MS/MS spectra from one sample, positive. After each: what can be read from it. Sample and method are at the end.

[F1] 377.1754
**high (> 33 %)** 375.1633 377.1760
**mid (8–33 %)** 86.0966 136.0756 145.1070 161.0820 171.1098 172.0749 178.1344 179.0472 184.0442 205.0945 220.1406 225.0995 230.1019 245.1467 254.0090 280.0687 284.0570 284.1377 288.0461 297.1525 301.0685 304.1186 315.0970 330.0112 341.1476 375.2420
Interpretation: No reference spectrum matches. No confident formula. Fragments with one fitting formula: 136.0756 C8H10NO+, 86.0966 C5H12N+. Possible markers: 136.0756 (tyrosine immonium), 86.0966 (leucine or isoleucine immonium). Observed at 126 s.

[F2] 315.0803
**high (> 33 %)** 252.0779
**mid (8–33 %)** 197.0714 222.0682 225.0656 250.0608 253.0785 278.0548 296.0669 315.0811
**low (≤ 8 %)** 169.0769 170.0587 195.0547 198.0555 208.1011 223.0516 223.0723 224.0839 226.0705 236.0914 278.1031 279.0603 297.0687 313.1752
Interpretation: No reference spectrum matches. Formula candidates: C16H15N2O3S+, score 0.16. Observed at 126 s.

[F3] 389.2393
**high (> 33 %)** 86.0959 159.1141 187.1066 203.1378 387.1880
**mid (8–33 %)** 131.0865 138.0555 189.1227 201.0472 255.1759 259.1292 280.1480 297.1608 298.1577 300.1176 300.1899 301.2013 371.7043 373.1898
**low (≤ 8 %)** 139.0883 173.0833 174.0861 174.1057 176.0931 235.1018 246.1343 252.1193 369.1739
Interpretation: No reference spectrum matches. No confident formula. Fragments with one fitting formula: 138.0555 C7H8NO2+, 86.0959 C5H12N+. Possible markers: 86.0959 (leucine or isoleucine immonium). Observed at 128 s.

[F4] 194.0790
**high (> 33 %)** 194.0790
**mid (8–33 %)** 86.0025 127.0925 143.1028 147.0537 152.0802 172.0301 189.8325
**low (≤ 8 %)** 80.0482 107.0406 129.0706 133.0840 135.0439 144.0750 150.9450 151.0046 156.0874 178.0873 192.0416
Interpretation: Composition C8H13NNaO3+; not identified further. Another ion of the same compound would help confirm this. Observed at 133 s.

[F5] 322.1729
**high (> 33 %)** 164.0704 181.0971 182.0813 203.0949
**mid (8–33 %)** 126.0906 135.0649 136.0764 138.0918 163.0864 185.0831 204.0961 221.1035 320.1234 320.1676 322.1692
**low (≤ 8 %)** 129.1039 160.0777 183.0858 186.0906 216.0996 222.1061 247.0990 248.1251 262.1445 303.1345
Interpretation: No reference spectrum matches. No confident formula. Fragments with one fitting formula: 138.0918 C8H12NO+, 136.0764 C8H10NO+. Possible markers: 136.0764 (tyrosine immonium). Observed at 139 s.

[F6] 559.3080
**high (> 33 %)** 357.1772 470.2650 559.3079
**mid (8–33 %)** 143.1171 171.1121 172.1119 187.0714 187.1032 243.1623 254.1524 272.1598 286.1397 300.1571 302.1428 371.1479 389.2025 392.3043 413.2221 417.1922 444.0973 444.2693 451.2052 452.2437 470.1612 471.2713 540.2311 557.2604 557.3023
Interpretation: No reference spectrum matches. No confident formula. Fragments with one fitting formula: 172.1119 C12H14N+. Observed at 145 s.

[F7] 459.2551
**high (> 33 %)** 442.2276 [C28H29FN3O+]
**mid (8–33 %)** 102.0548 103.0401 120.0801 [C8H10N+] 136.0723 255.1120 443.2308
**low (≤ 8 %)** 90.0666 100.0510 [C3H6N3O+] 103.0603 147.0674 181.1002 182.0821 188.0731 191.1100 212.0819 [C12H10N3O+] 229.0864 229.1599 232.0961 304.1556 311.1340 327.1313 333.1157 [C19H14FN4O+] 379.1615 395.1865 425.2040 439.1517 444.2188
Interpretation: Best ion formula, uncertain: C28H32FN4O+. Confidence 0.57. Observed at 155 s.

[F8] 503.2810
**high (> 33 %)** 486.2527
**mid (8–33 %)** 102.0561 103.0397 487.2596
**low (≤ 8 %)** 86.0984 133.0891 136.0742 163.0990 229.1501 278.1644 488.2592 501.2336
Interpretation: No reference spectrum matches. No confident formula. Fragments with one fitting formula: 103.0397 C4H7O3+. Observed at 162 s.

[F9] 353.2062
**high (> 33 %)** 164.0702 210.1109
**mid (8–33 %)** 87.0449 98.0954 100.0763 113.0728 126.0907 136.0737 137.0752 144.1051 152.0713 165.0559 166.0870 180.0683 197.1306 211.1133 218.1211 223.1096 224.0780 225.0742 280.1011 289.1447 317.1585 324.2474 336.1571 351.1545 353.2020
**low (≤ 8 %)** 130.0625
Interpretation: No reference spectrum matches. No confident formula. Fragments with one fitting formula: 166.0870 C9H12NO2+, 152.0713 C8H10NO2+, 100.0763 C5H10NO+. Observed at 173 s.

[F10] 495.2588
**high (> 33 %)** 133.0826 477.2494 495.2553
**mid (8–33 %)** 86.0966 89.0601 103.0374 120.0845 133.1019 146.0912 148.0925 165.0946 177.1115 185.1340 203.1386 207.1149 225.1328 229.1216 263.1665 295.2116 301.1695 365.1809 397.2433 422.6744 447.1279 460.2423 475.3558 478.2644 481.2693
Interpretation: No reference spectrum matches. No confident formula. Losses from the precursor: H2O to 477.2494. Fragments with one fitting formula: 133.1019 C10H13+, 89.0601 C4H9O2+, 86.0966 C5H12N+. Possible markers: 89.0601 (polyethylene glycol unit), 86.0966 (leucine or isoleucine immonium). Observed at 229 s.

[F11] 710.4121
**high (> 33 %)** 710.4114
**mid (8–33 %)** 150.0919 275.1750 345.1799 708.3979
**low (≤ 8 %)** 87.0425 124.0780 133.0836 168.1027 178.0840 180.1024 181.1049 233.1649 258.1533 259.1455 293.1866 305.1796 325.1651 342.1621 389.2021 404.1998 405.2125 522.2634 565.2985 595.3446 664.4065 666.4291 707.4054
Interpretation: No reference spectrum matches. No confident formula. Losses from the precursor: CH2O2 to 664.4065. Fragments with one fitting formula: 168.1027 C9H14NO2+, 150.0919 C9H12NO+. Observed at 236 s.

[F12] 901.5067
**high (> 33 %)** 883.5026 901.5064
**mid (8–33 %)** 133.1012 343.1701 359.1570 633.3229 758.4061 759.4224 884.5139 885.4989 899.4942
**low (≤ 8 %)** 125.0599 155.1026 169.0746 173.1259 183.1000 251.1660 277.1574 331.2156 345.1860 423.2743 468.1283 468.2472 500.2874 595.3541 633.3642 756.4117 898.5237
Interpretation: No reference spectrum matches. No confident formula. Fragments with one fitting formula: 133.1012 C10H13+, 125.0599 C7H9O2+. Observed at 245 s.

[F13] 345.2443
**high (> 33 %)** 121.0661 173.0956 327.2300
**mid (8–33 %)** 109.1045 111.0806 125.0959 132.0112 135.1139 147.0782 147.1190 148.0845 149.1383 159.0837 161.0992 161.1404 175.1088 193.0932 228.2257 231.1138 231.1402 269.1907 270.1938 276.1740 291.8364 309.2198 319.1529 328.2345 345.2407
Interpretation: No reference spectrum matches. No confident formula. Fragments with one fitting formula: 161.1404 C6H17N4O+, 111.0806 C7H11O+. Observed at 263 s.

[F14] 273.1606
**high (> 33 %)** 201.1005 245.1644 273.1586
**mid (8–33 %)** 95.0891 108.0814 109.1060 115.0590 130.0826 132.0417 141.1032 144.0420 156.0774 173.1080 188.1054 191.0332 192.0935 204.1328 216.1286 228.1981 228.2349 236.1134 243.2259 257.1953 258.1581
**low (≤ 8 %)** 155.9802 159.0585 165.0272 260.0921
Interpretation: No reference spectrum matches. No confident formula. Fragments with one fitting formula: 173.1080 C11H13N2+, 108.0814 C7H10N+. Observed at 265 s.

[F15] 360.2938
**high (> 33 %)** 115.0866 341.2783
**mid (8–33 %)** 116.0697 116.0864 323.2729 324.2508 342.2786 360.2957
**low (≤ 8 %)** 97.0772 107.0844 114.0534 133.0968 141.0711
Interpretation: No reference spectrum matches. No confident formula. Fragments with one fitting formula: 133.0968 C5H13N2O2+, 115.0866 C5H11N2O+. Observed at 280 s.

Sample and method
Organism: Homo sapiens
Mass spectrometer: maXis
Study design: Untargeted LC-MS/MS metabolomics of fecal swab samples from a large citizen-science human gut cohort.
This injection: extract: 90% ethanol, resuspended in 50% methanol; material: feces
Data set: AmericanGut3K dataset
Keywords: Fecal
